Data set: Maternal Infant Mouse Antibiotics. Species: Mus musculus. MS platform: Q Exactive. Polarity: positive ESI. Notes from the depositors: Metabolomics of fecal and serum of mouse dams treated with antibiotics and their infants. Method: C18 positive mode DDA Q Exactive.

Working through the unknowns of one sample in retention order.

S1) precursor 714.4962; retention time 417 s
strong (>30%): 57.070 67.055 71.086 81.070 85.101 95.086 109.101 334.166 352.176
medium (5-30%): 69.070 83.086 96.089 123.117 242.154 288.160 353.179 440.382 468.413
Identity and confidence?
By mass alone: 123.117 C9H15+, 109.101 C8H13+, 95.086 C7H11+, 85.101 C6H13+, 83.086 C6H11+, 81.070 C6H9+, 71.086 C5H11+, 69.070 C5H9+, 67.055 C5H7+, 57.070 C4H9+. Formula: undetermined. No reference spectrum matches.

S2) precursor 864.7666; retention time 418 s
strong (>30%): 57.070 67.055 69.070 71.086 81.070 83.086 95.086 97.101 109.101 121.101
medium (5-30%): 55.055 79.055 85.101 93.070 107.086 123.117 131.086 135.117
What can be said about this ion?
Ion formula probably C53H102NO7+.
Peak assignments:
55.055: C4H7+
57.070: C4H9+
67.055: C5H7+
69.070: C5H9+
71.086: C5H11+
79.055: C6H7+
81.070: C6H9+
83.086: C6H11+
85.101: C6H13+
93.070: C7H9+
95.086: C7H11+
97.101: C7H13+
107.086: C8H11+
109.101: C8H13+
121.101: C9H13+
123.117: C9H15+
131.086: C10H11+
135.117: C10H15+

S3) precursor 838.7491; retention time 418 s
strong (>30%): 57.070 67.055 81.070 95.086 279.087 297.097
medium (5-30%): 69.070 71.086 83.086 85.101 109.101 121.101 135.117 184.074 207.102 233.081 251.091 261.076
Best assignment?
By mass alone: 135.117 C10H15+, 121.101 C9H13+, 109.101 C8H13+, 95.086 C7H11+, 85.101 C6H13+, 83.086 C6H11+, 81.070 C6H9+, 71.086 C5H11+, 69.070 C5H9+, 67.055 C5H7+, 57.070 C4H9+. Formula: undetermined. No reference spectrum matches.

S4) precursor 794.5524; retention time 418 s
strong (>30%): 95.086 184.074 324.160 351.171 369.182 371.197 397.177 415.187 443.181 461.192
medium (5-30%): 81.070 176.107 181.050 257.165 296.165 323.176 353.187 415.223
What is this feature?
By mass alone: 95.086 C7H11+, 81.070 C6H9+. Formula: undetermined. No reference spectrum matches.

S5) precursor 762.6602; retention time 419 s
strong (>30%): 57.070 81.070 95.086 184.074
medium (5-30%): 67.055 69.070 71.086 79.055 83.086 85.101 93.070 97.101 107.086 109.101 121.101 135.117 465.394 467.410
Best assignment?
By mass alone: 135.117 C10H15+, 121.101 C9H13+, 109.101 C8H13+, 107.086 C8H11+, 97.101 C7H13+, 95.086 C7H11+, 93.070 C7H9+, 85.101 C6H13+, 83.086 C6H11+, 81.070 C6H9+, 79.055 C6H7+, 71.086 C5H11+, 69.070 C5H9+, 67.055 C5H7+, 57.070 C4H9+. Formula: undetermined. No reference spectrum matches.

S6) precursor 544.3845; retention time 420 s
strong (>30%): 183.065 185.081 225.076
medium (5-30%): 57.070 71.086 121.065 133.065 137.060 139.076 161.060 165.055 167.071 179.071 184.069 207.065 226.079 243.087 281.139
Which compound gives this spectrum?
C29H54NO8+; most likely C29H50O8 as [M+NH4]+. No structure assigned. This scan alone may not settle the call. (p = 0.84).
Peak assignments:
57.070: C4H9+
71.086: C5H11+
121.065: C8H9O+
133.065: C9H9O+
137.060: C8H9O2+
139.076: C8H11O2+
161.060: C10H9O2+
165.055: C9H9O3+
167.071: C9H11O3+
179.071: C10H11O3+
183.065: C9H11O4+
185.081: C9H13O4+
207.065: C11H11O4+
225.076: C11H13O5+
243.087: C11H15O6+
281.139: C15H21O5+

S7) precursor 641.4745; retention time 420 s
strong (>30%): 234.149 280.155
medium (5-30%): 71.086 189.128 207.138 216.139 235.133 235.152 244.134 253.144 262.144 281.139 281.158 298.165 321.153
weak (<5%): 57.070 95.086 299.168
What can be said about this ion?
Ion formula probably C35H65N2O8+. (p = 0.67).
Peak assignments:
57.070: C4H9+
71.086: C5H11+
95.086: C7H11+
189.128: C13H17O+
207.138: C13H19O2+
216.139: C14H18NO+
234.149: C14H20NO2+
235.133: C14H19O3+
244.134: C15H18NO2+
253.144: C14H21O4+
262.144: C15H20NO3+
280.155: C15H22NO4+
281.139: C15H21O5+
298.165: C15H24NO5+

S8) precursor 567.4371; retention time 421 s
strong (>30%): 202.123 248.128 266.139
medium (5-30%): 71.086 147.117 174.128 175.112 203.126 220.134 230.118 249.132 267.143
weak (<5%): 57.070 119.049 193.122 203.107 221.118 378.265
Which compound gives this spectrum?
Ion formula probably C32H59N2O6+. (p = 0.66).
Peak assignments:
57.070: C4H9+
71.086: C5H11+
119.049: C8H7O+
147.117: C11H15+
174.128: C12H16N+
175.112: C12H15O+
202.123: C13H16NO+
203.107: C13H15O2+
220.134: C13H18NO2+
221.118: C13H17O3+
230.118: C14H16NO2+
248.128: C14H18NO3+
266.139: C14H20NO4+

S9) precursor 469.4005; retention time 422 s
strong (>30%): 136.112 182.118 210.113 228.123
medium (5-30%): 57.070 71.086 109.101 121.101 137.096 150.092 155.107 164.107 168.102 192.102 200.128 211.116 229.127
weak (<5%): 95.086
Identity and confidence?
Ranked ion formulas (unconfirmed): C27H53N2O4+, score 0.82. The first would be C27H52N2O4 as [M+H]+. Assuming C27H53N2O4+: main product ions: 228.123 C11H18NO4+, 210.113 C11H16NO3+, 200.128 C10H18NO3+, 192.102 C11H14NO2+, 182.118 C10H16NO2+, 168.102 C9H14NO2+, 164.107 C10H14NO+, 155.107 C9H15O2+, 150.092 C9H12NO+, 137.096 C9H13O+, 136.112 C9H14N+, 121.101 C9H13+, 109.101 C8H13+, 95.086 C7H11+, 71.086 C5H11+, 57.070 C4H9+. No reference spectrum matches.

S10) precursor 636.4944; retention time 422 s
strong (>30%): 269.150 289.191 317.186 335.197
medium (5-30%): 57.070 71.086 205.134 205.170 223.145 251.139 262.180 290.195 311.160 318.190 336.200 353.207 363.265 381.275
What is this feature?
By mass alone: 71.086 C5H11+, 57.070 C4H9+. Formula: undetermined. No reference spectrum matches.

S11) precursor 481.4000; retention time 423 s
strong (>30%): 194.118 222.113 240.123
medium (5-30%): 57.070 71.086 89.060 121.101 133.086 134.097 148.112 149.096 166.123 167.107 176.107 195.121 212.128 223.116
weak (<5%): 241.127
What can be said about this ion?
C28H53N2O4+; most likely C28H49NO4 as [M+NH4]+. No structure assigned. (p = 0.80).
Peak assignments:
57.070: C4H9+
71.086: C5H11+
121.101: C9H13+
134.097: C9H12N+
148.112: C10H14N+
149.096: C10H13O+
166.123: C10H16NO+
167.107: C10H15O2+
176.107: C11H14NO+
194.118: C11H16NO2+
212.128: C11H18NO3+
222.113: C12H16NO3+
240.123: C12H18NO4+

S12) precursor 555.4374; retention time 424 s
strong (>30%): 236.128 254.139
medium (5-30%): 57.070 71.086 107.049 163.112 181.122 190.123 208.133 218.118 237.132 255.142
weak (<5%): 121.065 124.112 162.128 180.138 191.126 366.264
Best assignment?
Ion formula probably C31H59N2O6+. (p = 0.57).
Peak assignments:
57.070: C4H9+
71.086: C5H11+
107.049: C7H7O+
162.128: C11H16N+
163.112: C11H15O+
181.122: C11H17O2+
190.123: C12H16NO+
208.133: C12H18NO2+
218.118: C13H16NO2+
236.128: C13H18NO3+
254.139: C13H20NO4+

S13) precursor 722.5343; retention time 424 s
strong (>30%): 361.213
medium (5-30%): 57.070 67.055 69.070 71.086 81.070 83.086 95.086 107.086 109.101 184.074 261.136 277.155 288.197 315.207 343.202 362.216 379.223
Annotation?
By mass alone: 109.101 C8H13+, 107.086 C8H11+, 95.086 C7H11+, 83.086 C6H11+, 81.070 C6H9+, 71.086 C5H11+, 69.070 C5H9+, 67.055 C5H7+, 57.070 C4H9+. Formula: undetermined. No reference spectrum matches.

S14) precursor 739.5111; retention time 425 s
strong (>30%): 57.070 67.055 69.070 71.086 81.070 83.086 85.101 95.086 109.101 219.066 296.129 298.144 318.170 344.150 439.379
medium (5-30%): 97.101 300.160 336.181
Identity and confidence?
Ranked ion formulas (unconfirmed): C40H71N2O10+, score 0.58. Assuming C40H71N2O10+: main product ions: 439.379 C27H51O4+, 344.150 C19H22NO5+, 336.181 C18H26NO5+, 318.170 C18H24NO4+, 300.160 C18H22NO3+, 298.144 C18H20NO3+, 296.129 C18H18NO3+, 219.066 C12H11O4+, 109.101 C8H13+, 97.101 C7H13+, 95.086 C7H11+, 85.101 C6H13+, 83.086 C6H11+, 81.070 C6H9+, 71.086 C5H11+, 69.070 C5H9+, 67.055 C5H7+, 57.070 C4H9+. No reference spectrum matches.

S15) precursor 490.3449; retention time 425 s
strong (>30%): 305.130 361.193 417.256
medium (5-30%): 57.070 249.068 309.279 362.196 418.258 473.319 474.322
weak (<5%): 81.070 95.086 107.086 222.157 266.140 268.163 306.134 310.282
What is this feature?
Ion formula probably C29H49NO3P+. This scan alone may not settle the call. (p = 0.76).
Peak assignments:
57.070: C4H9+
249.068: C13H14O3P+
305.130: C17H22O3P+
361.193: C21H30O3P+
417.256: C25H38O3P+ loss of C4H11N
473.319: C29H46O3P+ loss of NH3
Possible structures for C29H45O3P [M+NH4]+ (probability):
bis(2,4-ditert-butylphenyl) methyl phosphite, COP(Oc1ccc(C(C)(C)C)cc1C(C)(C)C)Oc1ccc(C(C)(C)C)cc1C(C)(C)C (0.29)
CC(C)(C)c1ccc(OP(C)(=O)Oc2ccc(C(C)(C)C)cc2C(C)(C)C)c(C(C)(C)C)c1 (0.08)
something else (0.63)
